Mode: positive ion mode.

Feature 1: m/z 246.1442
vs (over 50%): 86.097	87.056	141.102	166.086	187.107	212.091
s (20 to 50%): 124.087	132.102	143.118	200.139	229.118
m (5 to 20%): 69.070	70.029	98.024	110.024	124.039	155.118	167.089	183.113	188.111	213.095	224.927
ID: Assigned ions: 166.086 C9H12NO2+, 86.097 C5H12N+. Ion C10H20N3O4+, likely [M+H]+ of C10H19N3O4; structure open. Likely class: Carboxylic acids and derivatives. Estimated probability 0.97. Observed at 0.5 min.
Possible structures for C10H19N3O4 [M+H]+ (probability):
Asparaginyl-Isoleucine, CCC(C)C(NC(=O)C(N)CC(N)=O)C(=O)O, p=0.18
Asn-Leu, CC(C)CC(NC(=O)C(N)CC(N)=O)C(=O)O, p=0.04
other, p=0.78

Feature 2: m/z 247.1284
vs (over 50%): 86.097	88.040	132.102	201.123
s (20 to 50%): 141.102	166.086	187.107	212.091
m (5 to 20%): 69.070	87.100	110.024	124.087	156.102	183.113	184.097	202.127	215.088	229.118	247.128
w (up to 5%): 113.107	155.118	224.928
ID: Ion C10H19N2O5+, likely [M+H]+ of C10H18N2O5; structure open. Likely class: Carboxylic acids and derivatives. Estimated probability 0.96. Observed at 0.7 min.
Possible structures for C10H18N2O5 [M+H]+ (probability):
Asp-Ile, CCC(C)C(NC(=O)C(N)CC(=O)O)C(=O)O, p=0.23
aspartylleucine, CC(C)CC(NC(=O)C(N)CC(=O)O)C(=O)O, p=0.15
other, p=0.62

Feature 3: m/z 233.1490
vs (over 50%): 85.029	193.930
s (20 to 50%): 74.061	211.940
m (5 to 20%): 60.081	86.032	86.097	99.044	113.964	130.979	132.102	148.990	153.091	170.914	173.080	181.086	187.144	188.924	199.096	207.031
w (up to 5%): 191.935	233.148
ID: Assigned ions: 99.044 C5H7O2+, 85.029 C4H5O2+, 74.061 C3H8NO+. Ion C10H21N2O4+, likely [M+H]+ of C10H20N2O4; structure open. Some main peaks are unassigned, so the spectrum may be mixed. Observed at 0.7 min.

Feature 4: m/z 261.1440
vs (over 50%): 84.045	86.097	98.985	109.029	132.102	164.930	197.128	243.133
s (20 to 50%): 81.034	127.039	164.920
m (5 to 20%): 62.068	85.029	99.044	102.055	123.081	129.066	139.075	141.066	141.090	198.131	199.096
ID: Tentatively Glu-Leu, CC(C)CC(NC(=O)C(N)CCC(=O)O)C(=O)O or a related isomer (C11H20N2O5, [M+H]+). Likely class: Carboxylic acids and derivatives. Estimated probability 0.52. Observed at 0.7 min.
Possible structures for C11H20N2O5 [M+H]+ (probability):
Glu-Leu, CC(C)CC(NC(=O)C(N)CCC(=O)O)C(=O)O, p=0.41
other, p=0.59

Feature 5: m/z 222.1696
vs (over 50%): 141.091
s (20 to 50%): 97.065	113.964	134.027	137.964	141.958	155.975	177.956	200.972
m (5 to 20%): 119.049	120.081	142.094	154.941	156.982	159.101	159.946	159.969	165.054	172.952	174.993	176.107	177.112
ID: Fragment formulas: 177.112 C8H17O4+, 159.101 C8H15O3+, 141.091 C8H13O2+, 97.065 C6H9O+. Ion C10H24NO4+, likely [M+NH4]+ of C10H20O4; structure open. Some main peaks are unassigned, so the spectrum may be mixed. Observed at 0.7 min.

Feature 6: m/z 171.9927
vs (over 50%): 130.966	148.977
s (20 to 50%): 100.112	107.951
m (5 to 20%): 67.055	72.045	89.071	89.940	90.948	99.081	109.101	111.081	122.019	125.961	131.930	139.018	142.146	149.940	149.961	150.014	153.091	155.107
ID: Likely inorganic or metal-containing ion. Estimated probability 0.80. Observed at 0.7 min.

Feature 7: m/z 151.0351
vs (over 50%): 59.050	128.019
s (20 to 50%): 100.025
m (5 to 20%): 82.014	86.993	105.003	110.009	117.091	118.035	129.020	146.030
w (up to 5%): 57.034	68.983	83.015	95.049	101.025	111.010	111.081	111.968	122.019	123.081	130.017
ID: Likely magnesium adduct ion: MgC5H7N2O2+. This scan alone may not settle the call. Estimated probability 0.77. Observed at 0.6 min.

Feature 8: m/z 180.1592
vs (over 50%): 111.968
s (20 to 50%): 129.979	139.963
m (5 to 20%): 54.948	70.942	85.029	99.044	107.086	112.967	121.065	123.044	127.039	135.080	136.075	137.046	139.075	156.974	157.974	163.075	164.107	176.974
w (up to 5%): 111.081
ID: Likely inorganic or metal-containing ion. This scan alone may not settle the call. Estimated probability 0.78. Observed at 0.7 min.

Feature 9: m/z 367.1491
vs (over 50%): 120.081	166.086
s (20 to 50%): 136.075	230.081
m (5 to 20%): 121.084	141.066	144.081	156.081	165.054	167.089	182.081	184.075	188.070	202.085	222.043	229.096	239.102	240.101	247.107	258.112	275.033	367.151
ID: Ion C17H23N2O7+, likely [M+H]+ of C17H22N2O7; structure open. Estimated probability 0.77. Observed at 0.5 min.
Possible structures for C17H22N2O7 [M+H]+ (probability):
Tryptophan 2-C-mannoside, NC(Cc1c(C2OC(CO)C(O)C(O)C2O)[nH]c2ccccc12)C(=O)O, p=0.28
1-beta-D-Glucopyranosyl-L-tryptophan, NC(Cc1cn(C2OC(CO)C(O)C(O)C2O)c2ccccc12)C(=O)O, p=0.07
other, p=0.65

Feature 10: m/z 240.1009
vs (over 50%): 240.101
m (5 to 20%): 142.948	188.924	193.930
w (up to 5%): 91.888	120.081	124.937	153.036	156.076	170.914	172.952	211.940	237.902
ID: Ion formula probably C7H18N3O4S+. Another ion of the same compound would help confirm this. Observed at 0.5 min.

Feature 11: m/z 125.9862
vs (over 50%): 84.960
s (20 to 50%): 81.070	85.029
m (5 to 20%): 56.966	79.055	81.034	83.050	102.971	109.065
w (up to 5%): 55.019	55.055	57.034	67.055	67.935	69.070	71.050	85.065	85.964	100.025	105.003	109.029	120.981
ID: Likely calcium adduct ion: CaC3H4NO2+. Estimated probability 0.67. Observed at 0.6 min.

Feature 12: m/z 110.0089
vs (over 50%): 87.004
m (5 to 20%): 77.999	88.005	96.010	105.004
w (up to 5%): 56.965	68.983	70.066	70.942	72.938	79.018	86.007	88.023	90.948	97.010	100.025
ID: Likely magnesium adduct ion: MgC3H4NO2+. Estimated probability 0.94. Observed at 0.6 min.

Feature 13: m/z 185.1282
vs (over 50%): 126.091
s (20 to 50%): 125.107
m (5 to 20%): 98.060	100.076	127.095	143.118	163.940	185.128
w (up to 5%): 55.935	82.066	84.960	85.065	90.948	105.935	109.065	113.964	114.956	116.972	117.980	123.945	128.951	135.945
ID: Tentatively N-[3-(2-oxopyrrolidin-1-yl)propyl]acetamide, CC(=O)NCCCN1CCCC1=O (C9H16N2O2, [M+H]+). Estimated probability 0.50. Observed at 0.7 min.
Possible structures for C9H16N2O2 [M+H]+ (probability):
N-[3-(2-oxopyrrolidin-1-yl)propyl]acetamide, CC(=O)NCCCN1CCCC1=O, p=0.50
other, p=0.50

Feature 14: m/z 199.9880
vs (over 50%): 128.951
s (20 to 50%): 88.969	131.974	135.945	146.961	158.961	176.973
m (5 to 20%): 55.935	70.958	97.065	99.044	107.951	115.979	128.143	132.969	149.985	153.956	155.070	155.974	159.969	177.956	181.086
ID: Likely inorganic or metal-containing ion. Estimated probability 0.80. Observed at 0.6 min.

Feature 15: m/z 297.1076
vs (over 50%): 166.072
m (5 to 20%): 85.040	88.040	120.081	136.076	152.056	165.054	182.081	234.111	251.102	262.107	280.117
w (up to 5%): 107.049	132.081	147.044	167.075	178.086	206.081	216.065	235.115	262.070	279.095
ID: Tentatively Aspartyltyrosine, NC(CC(=O)O)C(=O)NC(Cc1ccc(O)cc1)C(=O)O or a related isomer (C13H16N2O6, [M+H]+). Likely class: Carboxylic acids and derivatives. Estimated probability 0.59. Observed at 0.5 min.
Possible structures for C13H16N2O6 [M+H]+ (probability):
Aspartyltyrosine, NC(CC(=O)O)C(=O)NC(Cc1ccc(O)cc1)C(=O)O, p=0.59
NC(CC(=O)NC(Cc1ccc(O)cc1)C(=O)O)C(=O)O, p=0.08
other, p=0.33

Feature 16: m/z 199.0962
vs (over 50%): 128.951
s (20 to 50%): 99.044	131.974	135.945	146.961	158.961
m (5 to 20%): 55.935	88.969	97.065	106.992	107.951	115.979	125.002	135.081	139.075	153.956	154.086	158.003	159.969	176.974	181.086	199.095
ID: The ion is C10H15O4+. This scan alone may not settle the call. Some main peaks are unassigned, so the spectrum may be mixed. Observed at 0.7 min.

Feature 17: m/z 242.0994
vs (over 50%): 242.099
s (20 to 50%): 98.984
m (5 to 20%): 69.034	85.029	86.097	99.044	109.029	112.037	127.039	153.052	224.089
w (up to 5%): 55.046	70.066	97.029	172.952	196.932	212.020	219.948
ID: [M+Na]+ of C9H17NO5, probably pantothenic acid, CC(C)(CO)C(O)C(=O)NCCC(=O)O. Estimated probability 0.79. Observed at 0.6 min.
Possible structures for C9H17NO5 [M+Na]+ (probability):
pantothenic acid, CC(C)(CO)C(O)C(=O)NCCC(=O)O, p=0.79
other, p=0.21

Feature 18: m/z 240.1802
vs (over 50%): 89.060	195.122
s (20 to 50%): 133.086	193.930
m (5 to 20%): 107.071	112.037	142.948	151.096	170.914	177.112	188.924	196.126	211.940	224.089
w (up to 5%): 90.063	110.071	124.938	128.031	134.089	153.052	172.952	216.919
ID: Tentatively 3,6,9,12-Tetraoxatetradecan-1-ol, CCOCCOCCOCCOCCO (C10H22O5, [M+NH4]+). Likely class: Organooxygen compounds. Estimated probability 0.60. Observed at 0.6 min.
Possible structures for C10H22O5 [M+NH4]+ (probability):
3,6,9,12-Tetraoxatetradecan-1-ol, CCOCCOCCOCCOCCO, p=0.60
other, p=0.40

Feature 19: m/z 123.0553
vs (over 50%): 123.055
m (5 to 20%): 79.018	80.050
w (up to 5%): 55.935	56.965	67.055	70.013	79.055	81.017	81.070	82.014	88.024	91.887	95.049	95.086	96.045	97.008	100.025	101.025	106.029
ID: Assigned ions: 106.029 C6H4NO+, 96.045 C5H6NO+, 80.050 C5H6N+, 79.018 C5H3O+, 67.055 C5H7+. [M+H]+ of C6H6N2O, probably Nicotinamide, NC(=O)c1cccnc1. Observed at 0.5 min.

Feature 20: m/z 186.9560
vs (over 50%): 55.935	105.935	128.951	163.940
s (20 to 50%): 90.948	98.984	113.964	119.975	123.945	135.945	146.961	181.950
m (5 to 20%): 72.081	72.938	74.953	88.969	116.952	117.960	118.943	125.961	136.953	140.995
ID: Likely inorganic or metal-containing ion. Estimated probability 0.80. Observed at 0.6 min.

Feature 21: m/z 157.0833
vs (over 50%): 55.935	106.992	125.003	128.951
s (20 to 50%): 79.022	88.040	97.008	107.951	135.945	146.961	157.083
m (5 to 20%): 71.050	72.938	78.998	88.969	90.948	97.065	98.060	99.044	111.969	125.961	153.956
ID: The ion is C6H14NaO3+. Another ion of the same compound would help confirm this. Some main peaks are unassigned, so the spectrum may be mixed. Observed at 0.6 min.

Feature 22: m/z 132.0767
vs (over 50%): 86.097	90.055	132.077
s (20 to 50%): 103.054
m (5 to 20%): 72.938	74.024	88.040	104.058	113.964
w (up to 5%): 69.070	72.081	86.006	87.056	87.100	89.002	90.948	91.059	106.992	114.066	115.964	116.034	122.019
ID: [M+H]+ of C4H9N3O2, probably Creatine, CN(CC(=O)O)C(=N)N. Estimated probability 0.85. Observed at 0.5 min.
Possible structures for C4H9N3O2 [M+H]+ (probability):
Creatine, CN(CC(=O)O)C(=N)N, p=0.85
other, p=0.15

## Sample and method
Sample origin: Homo sapiens
Acquired on: Q Exactive
Study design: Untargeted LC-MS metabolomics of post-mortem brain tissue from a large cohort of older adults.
Material: brain tissue
Study: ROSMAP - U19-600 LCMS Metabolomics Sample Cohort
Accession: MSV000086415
